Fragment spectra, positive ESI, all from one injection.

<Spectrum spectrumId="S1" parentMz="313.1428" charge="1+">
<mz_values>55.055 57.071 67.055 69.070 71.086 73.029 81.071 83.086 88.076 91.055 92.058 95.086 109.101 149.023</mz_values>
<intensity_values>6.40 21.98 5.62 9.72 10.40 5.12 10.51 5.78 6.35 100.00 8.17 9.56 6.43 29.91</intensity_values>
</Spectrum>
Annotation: Likely Benzyl butyl phthalate, CCCCOC(=O)c1ccccc1C(=O)OCc1ccccc1 or a close isomer (C19H20O4, [M+H]+). Estimated probability 0.86. Observed at 3.4 min.
Fragment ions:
  149.023 C8H5O3+
  109.101 C8H13+
  95.086 C7H11+
  91.055 C7H7+
  83.086 C6H11+
  81.071 C6H9+
  73.029 C3H5O2+
  71.086 C5H11+
  69.070 C5H9+
  67.055 C5H7+
  57.071 C4H9+
  55.055 C4H7+
Structure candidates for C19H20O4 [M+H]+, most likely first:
  Benzyl butyl phthalate, CCCCOC(=O)c1ccccc1C(=O)OCc1ccccc1, p=0.86
  something else, p=0.14

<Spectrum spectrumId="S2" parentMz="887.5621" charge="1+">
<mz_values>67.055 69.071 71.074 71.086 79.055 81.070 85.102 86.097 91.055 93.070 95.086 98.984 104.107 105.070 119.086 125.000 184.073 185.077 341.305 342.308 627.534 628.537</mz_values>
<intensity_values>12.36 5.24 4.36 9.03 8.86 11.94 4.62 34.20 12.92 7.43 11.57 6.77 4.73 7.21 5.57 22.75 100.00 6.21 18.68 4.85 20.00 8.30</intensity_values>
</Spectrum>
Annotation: Low-mass fragments fit 119.086 C9H11+, 105.070 C8H9+, 95.086 C7H11+, 93.070 C7H9+, 91.055 C7H7+, 86.097 C5H12N+, 81.070 C6H9+, 79.055 C6H7+, 71.086 C5H11+, 69.071 C5H9+, 67.055 C5H7+. Observed at 3.4 min.

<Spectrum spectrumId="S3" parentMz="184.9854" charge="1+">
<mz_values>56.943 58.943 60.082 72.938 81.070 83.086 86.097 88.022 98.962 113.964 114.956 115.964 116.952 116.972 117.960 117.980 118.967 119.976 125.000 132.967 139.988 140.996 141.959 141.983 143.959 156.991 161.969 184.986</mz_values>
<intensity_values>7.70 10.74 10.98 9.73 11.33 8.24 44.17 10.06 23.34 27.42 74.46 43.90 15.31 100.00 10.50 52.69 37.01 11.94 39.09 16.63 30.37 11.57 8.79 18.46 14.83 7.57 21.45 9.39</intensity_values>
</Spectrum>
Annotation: Likely inorganic or metal-containing ion. Estimated probability 0.80. Observed at 3.4 min.

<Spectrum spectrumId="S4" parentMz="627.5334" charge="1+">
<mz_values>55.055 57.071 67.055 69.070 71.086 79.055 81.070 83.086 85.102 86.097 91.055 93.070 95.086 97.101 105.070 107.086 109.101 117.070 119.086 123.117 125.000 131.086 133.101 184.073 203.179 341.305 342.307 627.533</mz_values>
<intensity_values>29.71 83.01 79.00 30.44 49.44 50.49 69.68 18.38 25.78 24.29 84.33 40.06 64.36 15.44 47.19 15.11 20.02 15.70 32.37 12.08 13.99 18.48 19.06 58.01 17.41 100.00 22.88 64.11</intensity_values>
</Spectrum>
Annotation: Low-mass fragments fit 133.101 C10H13+, 131.086 C10H11+, 123.117 C9H15+, 119.086 C9H11+, 117.070 C9H9+, 109.101 C8H13+, 107.086 C8H11+, 105.070 C8H9+, 97.101 C7H13+, 95.086 C7H11+, 93.070 C7H9+, 91.055 C7H7+, 86.097 C5H12N+, 85.102 C6H13+, 83.086 C6H11+, 81.070 C6H9+, 79.055 C6H7+, 71.086 C5H11+, 69.070 C5H9+, 67.055 C5H7+, 57.071 C4H9+, 55.055 C4H7+. Possible markers: 91.055 (benzyl or tropylium). Observed at 3.4 min.

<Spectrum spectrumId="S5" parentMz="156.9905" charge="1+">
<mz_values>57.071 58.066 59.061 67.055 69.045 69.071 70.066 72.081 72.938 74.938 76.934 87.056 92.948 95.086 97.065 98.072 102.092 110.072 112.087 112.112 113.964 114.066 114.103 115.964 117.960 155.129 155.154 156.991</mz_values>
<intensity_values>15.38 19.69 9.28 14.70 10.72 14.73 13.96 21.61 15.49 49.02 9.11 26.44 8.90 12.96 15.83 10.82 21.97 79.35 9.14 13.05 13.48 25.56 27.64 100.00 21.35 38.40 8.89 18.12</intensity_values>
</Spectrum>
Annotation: Likely inorganic or metal-containing ion. This scan alone may not settle the call. Estimated probability 0.78. Observed at 3.4 min.

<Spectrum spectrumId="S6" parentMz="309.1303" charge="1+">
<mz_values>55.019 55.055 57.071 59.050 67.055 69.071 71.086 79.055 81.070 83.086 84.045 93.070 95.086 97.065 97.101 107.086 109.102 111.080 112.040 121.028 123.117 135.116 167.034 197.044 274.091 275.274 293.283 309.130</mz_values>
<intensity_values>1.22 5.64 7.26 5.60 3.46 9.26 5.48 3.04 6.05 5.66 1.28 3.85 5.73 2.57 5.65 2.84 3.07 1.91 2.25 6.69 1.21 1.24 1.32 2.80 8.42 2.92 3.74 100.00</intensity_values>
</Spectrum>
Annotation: Tentatively C=C(C)C(=O)OCCOCCOCCOC(=O)C(=C)C (C14H22O6, [M+Na]+). Another ion of the same compound would help confirm this. Estimated probability 0.51. Observed at 3.4 min.
Fragment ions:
  309.130 precursor
  197.044 C9H9O5+
  167.034 C8H7O4+
  123.117 C9H15+
  121.028 C7H5O2+
  111.080 C7H11O+
  109.102 C8H13+
  107.086 C8H11+
  97.101 C7H13+
  97.065 C6H9O+
  95.086 C7H11+
  93.070 C7H9+
  83.086 C6H11+
  81.070 C6H9+
  79.055 C6H7+
  71.086 C5H11+
  69.071 C5H9+
  67.055 C5H7+
  59.050 C3H7O+
  57.071 C4H9+
  55.055 C4H7+
  55.019 C3H3O+

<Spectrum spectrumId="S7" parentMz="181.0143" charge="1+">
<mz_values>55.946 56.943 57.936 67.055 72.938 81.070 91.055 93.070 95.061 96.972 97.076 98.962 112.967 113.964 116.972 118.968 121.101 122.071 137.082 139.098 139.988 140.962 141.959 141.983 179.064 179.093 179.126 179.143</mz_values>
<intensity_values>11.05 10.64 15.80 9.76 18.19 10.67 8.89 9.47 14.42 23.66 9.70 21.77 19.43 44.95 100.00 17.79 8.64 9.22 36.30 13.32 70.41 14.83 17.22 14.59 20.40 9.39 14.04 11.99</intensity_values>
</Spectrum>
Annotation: Likely inorganic or metal-containing ion. This scan alone may not settle the call. Estimated probability 0.78. Observed at 3.4 min.

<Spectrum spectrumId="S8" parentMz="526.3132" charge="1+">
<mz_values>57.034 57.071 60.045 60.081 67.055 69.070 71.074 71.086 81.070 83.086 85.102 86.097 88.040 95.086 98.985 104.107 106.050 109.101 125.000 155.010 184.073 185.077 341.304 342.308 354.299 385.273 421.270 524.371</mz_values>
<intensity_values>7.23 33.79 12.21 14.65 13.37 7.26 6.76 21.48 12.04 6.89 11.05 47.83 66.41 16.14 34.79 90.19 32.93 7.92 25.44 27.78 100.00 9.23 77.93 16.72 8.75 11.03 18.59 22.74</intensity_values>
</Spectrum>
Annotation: A weak lead: LPS 18:0, C24H48NO9P, [M+H]+. This scan alone may not settle the call. Estimated probability 0.62. Observed at 3.4 min.
Fragment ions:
  421.270 C21H42O6P+
  385.273 C18H42O6P+
  354.299 C21H40NO3+
  341.304 C21H41O3+
  184.073 C5H15NO4P+
  155.010 C3H8O5P+
  125.000 C2H6O4P+
  109.101 C8H13+
  106.050 C3H8NO3+
  104.107 C5H14NO+
  98.985 H4O4P+
  95.086 C7H11+
  88.040 C3H6NO2+
  86.097 C5H12N+
  85.102 C6H13+
  83.086 C6H11+
  81.070 C6H9+
  71.086 C5H11+
  69.070 C5H9+
  67.055 C5H7+
  60.081 C3H10N+
  60.045 C2H6NO+
  57.071 C4H9+
  57.034 C3H5O+

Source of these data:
MS platform: Q Exactive
Study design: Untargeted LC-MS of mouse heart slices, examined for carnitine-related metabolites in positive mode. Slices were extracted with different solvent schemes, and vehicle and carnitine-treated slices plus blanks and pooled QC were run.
Run type: blank
Method: C8 column, positive mode, Q Exactive
Title: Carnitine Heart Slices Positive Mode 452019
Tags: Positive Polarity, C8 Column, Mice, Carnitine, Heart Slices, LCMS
